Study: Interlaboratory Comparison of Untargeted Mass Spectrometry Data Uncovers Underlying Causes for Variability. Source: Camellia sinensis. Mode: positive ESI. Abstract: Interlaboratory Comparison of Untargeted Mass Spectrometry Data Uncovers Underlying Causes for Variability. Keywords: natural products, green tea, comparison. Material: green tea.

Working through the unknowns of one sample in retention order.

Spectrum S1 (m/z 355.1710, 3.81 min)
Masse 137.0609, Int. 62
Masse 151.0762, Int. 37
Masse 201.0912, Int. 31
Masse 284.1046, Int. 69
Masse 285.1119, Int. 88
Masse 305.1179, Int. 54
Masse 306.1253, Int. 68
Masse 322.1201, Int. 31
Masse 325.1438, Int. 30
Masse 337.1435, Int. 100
Reads as calcium adduct ion (CaC16H31N2O2S+). Estimated probability 0.62.

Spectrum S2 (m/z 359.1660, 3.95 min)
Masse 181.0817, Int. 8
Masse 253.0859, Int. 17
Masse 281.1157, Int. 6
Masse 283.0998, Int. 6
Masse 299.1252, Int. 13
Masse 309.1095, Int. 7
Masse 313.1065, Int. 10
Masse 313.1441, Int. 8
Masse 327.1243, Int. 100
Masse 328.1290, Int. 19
Reads as metal adduct ion. Estimated probability 0.54.

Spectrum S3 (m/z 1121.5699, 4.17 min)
Masse 163.0604, Int. 44 [C6H11O5+]
Masse 321.0866, Int. 15
Masse 339.0948, Int. 41 [C12H19O11+]
Masse 435.3292, Int. 17
Masse 453.3358, Int. 100 [C30H45O3+]
Masse 454.3380, Int. 25
Masse 471.3475, Int. 44 [C30H47O4+]
Masse 472.3491, Int. 25
Masse 489.3579, Int. 24 [C30H49O5+]
Masse 629.3744, Int. 21
Ion formula probably C54H89O24+. Estimated probability 0.88.

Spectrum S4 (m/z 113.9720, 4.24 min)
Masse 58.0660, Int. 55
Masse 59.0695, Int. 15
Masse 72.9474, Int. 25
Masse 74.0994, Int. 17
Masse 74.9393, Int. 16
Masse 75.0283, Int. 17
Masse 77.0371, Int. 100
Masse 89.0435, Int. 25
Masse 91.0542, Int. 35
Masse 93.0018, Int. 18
Reads as inorganic or metal-containing ion. A better scan would help confirm this. Estimated probability 0.78.

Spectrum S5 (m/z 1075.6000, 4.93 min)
Masse 163.0620, Int. 40
Masse 273.0610, Int. 26 [C11H13O8+]
Masse 279.1064, Int. 45 [C11H19O8+]
Masse 295.1020, Int. 30 [C11H19O9+]
Masse 309.0827, Int. 22 [C11H17O10+]
Masse 321.0782, Int. 35 [C19H13O5+]
Masse 339.0938, Int. 71 [C12H19O11+]
Masse 423.3589, Int. 100 [C30H47O+]
Masse 424.3652, Int. 25
Masse 441.3730, Int. 47 [C30H49O2+]
Ion formula probably C54H91O21+. Estimated probability 0.67.

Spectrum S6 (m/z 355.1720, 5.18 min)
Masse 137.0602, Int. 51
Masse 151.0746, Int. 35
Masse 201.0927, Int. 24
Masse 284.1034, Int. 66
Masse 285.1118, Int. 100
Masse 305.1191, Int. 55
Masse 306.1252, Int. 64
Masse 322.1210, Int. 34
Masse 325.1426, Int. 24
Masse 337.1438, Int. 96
Reads as calcium adduct ion (CaC16H31N2O2S+). Estimated probability 0.62.

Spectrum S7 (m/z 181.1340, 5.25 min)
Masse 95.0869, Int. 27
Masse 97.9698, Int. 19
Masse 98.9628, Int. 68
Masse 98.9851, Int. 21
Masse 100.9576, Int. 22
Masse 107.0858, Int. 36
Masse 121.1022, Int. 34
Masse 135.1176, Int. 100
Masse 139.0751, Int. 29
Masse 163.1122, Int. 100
Ion formula probably C10H17N2O+. Another ion of the same compound would help confirm this.

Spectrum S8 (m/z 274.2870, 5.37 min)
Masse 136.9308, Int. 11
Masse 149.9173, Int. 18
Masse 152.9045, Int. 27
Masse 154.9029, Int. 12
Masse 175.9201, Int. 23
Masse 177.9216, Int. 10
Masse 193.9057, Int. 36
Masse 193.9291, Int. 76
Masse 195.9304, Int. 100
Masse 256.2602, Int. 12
Reads as inorganic or metal-containing ion. Estimated probability 0.80.
